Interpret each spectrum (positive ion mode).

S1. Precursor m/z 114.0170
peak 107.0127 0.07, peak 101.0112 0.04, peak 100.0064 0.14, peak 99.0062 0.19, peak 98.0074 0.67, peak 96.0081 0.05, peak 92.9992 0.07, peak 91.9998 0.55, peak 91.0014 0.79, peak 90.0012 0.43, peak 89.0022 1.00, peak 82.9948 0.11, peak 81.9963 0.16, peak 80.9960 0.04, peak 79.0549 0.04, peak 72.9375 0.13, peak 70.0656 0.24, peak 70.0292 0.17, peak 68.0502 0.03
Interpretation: Low-mass fragments fit 96.0081 C4H2NO2+. No confident formula. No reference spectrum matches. RT = 5.7 min

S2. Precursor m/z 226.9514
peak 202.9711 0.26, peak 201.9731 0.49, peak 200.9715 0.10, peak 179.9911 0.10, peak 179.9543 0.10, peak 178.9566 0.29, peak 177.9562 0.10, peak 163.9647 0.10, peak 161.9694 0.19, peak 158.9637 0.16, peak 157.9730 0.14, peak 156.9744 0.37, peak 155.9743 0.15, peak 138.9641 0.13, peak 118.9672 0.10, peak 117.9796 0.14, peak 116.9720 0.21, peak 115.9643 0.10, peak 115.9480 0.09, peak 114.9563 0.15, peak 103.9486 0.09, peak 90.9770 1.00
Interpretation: Likely inorganic or metal-containing ion. (p = 0.65). RT = 5.6 min

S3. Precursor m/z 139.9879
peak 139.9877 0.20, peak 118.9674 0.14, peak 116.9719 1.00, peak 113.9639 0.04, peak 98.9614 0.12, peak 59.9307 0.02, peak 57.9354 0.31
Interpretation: Likely inorganic or metal-containing ion. (p = 0.80). RT = 5.7 min

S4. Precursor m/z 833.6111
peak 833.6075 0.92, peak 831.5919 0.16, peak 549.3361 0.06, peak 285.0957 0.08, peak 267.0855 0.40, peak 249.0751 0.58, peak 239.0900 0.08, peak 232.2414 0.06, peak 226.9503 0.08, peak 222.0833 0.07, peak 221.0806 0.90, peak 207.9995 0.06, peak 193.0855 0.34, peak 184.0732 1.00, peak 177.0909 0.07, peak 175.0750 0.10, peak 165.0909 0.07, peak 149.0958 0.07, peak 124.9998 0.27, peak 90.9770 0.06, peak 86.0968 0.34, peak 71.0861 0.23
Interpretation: Low-mass fragments fit 86.0968 C5H12N+, 71.0861 C5H11+. No confident formula. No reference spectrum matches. RT = 5.5 min

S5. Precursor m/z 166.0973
peak 166.0969 0.35 [C8H12N3O+ precursor], peak 164.1420 0.05, peak 149.0907 0.04, peak 149.0822 0.07, peak 148.0867 0.79 [C8H10N3+], peak 142.9665 0.07, peak 125.0822 0.42, peak 125.0712 0.08 [C6H9N2O+], peak 124.0869 1.00 [C6H10N3+], peak 123.0912 0.04, peak 121.0843 0.04, peak 120.0808 0.58, peak 109.0761 0.05 [C6H9N2+], peak 108.0639 0.05, peak 107.0605 0.81 [C6H7N2+], peak 103.0542 0.04, peak 84.9601 0.16, peak 84.0449 0.04 [C4H6NO+], peak 83.0608 0.58 [C4H7N2+], peak 67.0296 0.05 [C3H3N2+], peak 66.0344 0.13 [C4H4N+], peak 59.0610 0.16 [C2H7N2+]
Interpretation: The ion is C8H12N3O+. This scan alone may not settle the call. (p = 0.98). RT = 5.6 min

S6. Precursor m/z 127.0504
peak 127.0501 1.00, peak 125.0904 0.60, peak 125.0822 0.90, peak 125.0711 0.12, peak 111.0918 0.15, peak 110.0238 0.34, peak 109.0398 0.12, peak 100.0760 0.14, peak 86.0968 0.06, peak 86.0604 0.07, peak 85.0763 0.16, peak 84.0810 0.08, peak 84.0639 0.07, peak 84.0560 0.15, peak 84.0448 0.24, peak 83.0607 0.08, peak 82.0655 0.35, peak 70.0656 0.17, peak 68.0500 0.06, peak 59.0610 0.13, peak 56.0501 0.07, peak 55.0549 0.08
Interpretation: Likely formula C5H6N2O2 ([M+H]+, ion C5H7N2O2+). Some main peaks are unassigned, so the spectrum may be mixed. RT = 5.6 min

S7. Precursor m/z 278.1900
peak 278.1893 1.00 [C20H24N+ precursor], peak 235.1684 0.10, peak 233.1326 0.30 [C18H17+], peak 218.1087 0.09 [C17H14+•], peak 205.1008 0.11 [C16H13+], peak 204.0433 0.15, peak 191.0850 0.17 [C15H11+], peak 155.0855 0.14 [C12H11+], peak 150.0267 0.05, peak 149.0230 0.88, peak 129.0699 0.05 [C10H9+], peak 124.0870 0.17, peak 117.0699 0.34 [C9H9+], peak 108.0447 0.12, peak 105.0700 0.40 [C8H9+], peak 95.0858 0.05 [C7H11+], peak 91.0545 0.47 [C7H7+], peak 90.9770 0.63, peak 84.0811 0.13 [C5H10N+], peak 81.0705 0.09 [C6H9+], peak 59.0499 0.05, peak 57.0707 0.20 [C4H9+]
Interpretation: The ion is C20H24N+. (p = 1.00). RT = 5.6 min

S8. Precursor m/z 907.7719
peak 907.7696 1.00 [C54H103N2O8+ precursor], peak 649.5179 0.04 [C38H69N2O6+], peak 627.5328 0.03 [C36H71N2O6+], peak 625.5164 0.04 [C36H69N2O6+], peak 498.8996 0.03, peak 430.9123 0.08, peak 283.0185 0.17, peak 226.9519 0.12, peak 158.9637 0.15, peak 135.1171 0.04 [C10H15+], peak 121.1016 0.03 [C9H13+], peak 109.1013 0.03 [C8H13+], peak 97.1015 0.04 [C7H13+], peak 95.0860 0.17 [C7H11+], peak 93.0701 0.09 [C7H9+], peak 90.9768 0.20, peak 83.0859 0.09 [C6H11+], peak 81.0703 0.24 [C6H9+], peak 79.0548 0.08 [C6H7+], peak 71.0862 0.04 [C5H11+], peak 69.0704 0.14 [C5H9+], peak 67.0548 0.18 [C5H7+]
Interpretation: Tentatively the lipid HexCer 48:4;O2 (C54H99NO8, [M+NH4]+). (p = 0.58). RT = 5.5 min

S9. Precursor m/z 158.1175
peak 158.1172 0.29 [C8H16NO2+ precursor], peak 135.9816 0.06, peak 133.9745 0.07, peak 130.1227 0.08 [C7H16NO+], peak 117.9596 0.10, peak 116.0701 0.05 [C5H10NO2+], peak 115.9641 0.29, peak 114.0916 0.06 [C6H12NO+], peak 113.1154 0.08, peak 112.1122 1.00 [C7H14N+], peak 112.0758 0.07 [C6H10NO+], peak 102.0916 0.05 [C5H12NO+], peak 102.0552 0.21 [C4H8NO2+], peak 90.9770 0.47, peak 86.0968 0.46 [C5H12N+], peak 84.0813 0.05 [C5H10N+], peak 74.9380 0.14, peak 72.0813 0.16 [C4H10N+], peak 72.0449 0.05 [C3H6NO+], peak 70.0656 0.16 [C4H8N+], peak 69.0704 0.28 [C5H9+], peak 56.0502 0.31 [C3H6N+]
Interpretation: Likely formula C8H15NO2 ([M+H]+, ion C8H16NO2+). Class: Carboxylic acids and derivatives. (p = 0.86). RT = 5.6 min.
Candidates for C8H15NO2 [M+H]+, with the chance of each: 2-(ethenylamino)-4-methylpentanoic acid, C=CNC(CC(C)C)C(=O)O 0.13; 2-methyl-4-(2-methylpropyl)-1,3-oxazolidin-5-one, CC(C)CC1NC(C)OC1=O 0.12; something else 0.75

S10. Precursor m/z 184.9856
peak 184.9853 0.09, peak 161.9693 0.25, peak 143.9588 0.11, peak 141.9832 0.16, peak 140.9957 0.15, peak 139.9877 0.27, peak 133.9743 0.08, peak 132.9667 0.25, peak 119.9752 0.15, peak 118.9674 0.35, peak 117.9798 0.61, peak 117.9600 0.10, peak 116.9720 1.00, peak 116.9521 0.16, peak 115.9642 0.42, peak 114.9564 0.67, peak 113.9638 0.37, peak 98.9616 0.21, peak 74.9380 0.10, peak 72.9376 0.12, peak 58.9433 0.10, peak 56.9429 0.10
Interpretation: Likely inorganic or metal-containing ion. (p = 0.80). RT = 5.6 min

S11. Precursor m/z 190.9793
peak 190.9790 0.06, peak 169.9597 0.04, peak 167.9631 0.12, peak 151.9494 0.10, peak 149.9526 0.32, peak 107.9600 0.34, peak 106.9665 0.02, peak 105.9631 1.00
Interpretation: Likely inorganic or metal-containing ion. (p = 0.80). RT = 5.8 min

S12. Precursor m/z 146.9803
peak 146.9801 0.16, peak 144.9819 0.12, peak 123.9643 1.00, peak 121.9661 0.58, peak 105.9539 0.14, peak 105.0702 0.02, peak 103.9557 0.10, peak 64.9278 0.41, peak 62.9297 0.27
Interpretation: Likely inorganic or metal-containing ion. (p = 0.80). RT = 5.7 min

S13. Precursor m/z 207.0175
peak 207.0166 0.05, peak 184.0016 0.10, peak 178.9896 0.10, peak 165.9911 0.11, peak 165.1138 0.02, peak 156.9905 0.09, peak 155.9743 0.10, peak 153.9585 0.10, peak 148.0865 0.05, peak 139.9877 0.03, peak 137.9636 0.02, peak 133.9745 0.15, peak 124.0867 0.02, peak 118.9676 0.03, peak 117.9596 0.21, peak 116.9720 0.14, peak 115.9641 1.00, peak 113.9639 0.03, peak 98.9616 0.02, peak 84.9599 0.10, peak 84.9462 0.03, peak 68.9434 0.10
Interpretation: Likely inorganic or metal-containing ion. (p = 0.80). RT = 5.7 min

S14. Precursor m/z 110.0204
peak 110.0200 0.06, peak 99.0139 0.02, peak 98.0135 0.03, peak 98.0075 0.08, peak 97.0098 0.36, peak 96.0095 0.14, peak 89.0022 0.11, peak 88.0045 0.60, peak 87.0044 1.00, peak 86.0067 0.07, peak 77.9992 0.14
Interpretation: Likely magnesium adduct ion: MgC2H4N3O+. This scan alone may not settle the call. (p = 0.89). RT = 5.7 min

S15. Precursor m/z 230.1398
peak 230.1395 1.00 [C12H16N5+ precursor], peak 228.2316 0.02, peak 189.1133 0.02 [C10H13N4+], peak 188.9787 0.01, peak 172.0864 0.01 [C10H10N3+], peak 167.9620 0.01, peak 165.9623 0.03, peak 164.9669 0.01, peak 149.9526 0.02, peak 149.0817 0.06 [C7H9N4+], peak 148.0866 0.06 [C8H10N3+], peak 147.9517 0.01, peak 125.0902 0.01, peak 124.0869 0.23 [C6H10N3+], peak 121.9727 0.02, peak 120.9649 0.03, peak 119.9570 0.01, peak 118.9493 0.03, peak 107.0605 0.09 [C6H7N2+], peak 105.9632 0.03, peak 82.0655 0.07 [C5H8N+], peak 66.0344 0.02 [C4H4N+]
Interpretation: Ion formula probably C12H16N5+. Class: Diazines. (p = 0.76). RT = 5.8 min

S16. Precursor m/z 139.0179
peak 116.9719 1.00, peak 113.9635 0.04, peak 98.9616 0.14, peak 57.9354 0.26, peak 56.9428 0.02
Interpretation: Likely inorganic or metal-containing ion. (p = 0.80). RT = 5.8 min

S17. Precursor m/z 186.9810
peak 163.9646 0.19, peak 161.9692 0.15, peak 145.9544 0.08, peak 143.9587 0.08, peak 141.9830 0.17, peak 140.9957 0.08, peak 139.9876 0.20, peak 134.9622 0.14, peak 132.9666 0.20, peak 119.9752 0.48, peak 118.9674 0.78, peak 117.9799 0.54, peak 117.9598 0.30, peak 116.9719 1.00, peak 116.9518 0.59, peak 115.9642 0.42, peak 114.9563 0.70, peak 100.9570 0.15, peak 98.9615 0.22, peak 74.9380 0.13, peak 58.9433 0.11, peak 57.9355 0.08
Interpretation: Likely inorganic or metal-containing ion. (p = 0.80). RT = 5.7 min

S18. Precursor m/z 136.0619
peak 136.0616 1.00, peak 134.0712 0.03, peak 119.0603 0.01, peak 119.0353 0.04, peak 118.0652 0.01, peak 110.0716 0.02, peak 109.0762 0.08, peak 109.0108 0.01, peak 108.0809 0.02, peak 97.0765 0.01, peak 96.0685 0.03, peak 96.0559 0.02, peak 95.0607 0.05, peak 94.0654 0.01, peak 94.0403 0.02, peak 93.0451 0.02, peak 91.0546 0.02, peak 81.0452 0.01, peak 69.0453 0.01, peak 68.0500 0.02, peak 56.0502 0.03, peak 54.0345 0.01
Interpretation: The ion is C5H6N5+. RT = 5.5 min

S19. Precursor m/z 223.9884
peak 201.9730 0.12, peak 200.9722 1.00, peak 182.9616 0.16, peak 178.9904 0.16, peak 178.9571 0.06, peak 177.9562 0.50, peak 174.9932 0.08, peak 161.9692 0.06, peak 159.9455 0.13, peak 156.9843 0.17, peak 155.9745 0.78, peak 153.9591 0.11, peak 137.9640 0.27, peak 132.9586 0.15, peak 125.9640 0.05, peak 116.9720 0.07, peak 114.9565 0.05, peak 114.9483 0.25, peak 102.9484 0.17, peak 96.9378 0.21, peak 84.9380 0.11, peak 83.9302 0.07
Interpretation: Likely inorganic or metal-containing ion. (p = 0.80). RT = 5.6 min

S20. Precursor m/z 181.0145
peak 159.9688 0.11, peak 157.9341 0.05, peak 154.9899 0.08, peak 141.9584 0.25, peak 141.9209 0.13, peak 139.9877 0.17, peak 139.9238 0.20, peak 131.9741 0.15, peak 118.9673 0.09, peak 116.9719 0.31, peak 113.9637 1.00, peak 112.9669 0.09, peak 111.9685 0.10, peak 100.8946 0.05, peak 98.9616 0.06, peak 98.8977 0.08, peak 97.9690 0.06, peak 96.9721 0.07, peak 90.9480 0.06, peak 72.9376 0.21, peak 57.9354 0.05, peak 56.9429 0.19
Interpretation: Likely inorganic or metal-containing ion. (p = 0.80). RT = 5.8 min

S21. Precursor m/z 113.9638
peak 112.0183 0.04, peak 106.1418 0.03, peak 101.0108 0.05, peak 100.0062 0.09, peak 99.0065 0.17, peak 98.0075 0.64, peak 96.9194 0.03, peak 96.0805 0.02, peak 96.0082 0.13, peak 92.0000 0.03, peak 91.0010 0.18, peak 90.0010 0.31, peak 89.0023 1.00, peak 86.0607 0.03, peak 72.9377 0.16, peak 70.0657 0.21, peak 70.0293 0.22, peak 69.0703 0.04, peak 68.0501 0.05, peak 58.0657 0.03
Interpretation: No confident formula. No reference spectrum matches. RT = 5.7 min

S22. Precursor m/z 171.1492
peak 171.1490 1.00 [C9H19N2O+ precursor], peak 153.0697 0.03, peak 149.9402 0.08, peak 146.9611 0.05, peak 132.1018 0.04, peak 131.9300 0.07, peak 130.0498 0.30, peak 128.9507 0.15, peak 126.0913 0.05 [C7H12NO+], peak 93.0576 0.44 [C6H7N+•], peak 92.0498 0.33 [C6H6N+], peak 90.9034 0.07, peak 89.0713 0.85 [C3H9N2O+], peak 86.0968 0.16 [C5H12N+], peak 84.0448 0.39 [C4H6NO+], peak 83.0860 0.24 [C6H11+], peak 74.0241 0.04, peak 72.0813 0.05 [C4H10N+], peak 72.0449 0.86 [C3H6NO+], peak 70.0656 0.04 [C4H8N+], peak 69.0704 0.05 [C5H9+], peak 55.0549 0.18 [C4H7+]
Interpretation: Likely formula C9H18N2O ([M+H]+, ion C9H19N2O+). (p = 0.88). RT = 5.6 min.
Candidates for C9H18N2O [M+H]+, with the chance of each: 3-Cyclohexyl-1,1-dimethylurea, CN(C)C(=O)NC1CCCCC1 0.35; something else 0.65

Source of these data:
Acquired on: Q Exactive Plus
Run type: blank
Method: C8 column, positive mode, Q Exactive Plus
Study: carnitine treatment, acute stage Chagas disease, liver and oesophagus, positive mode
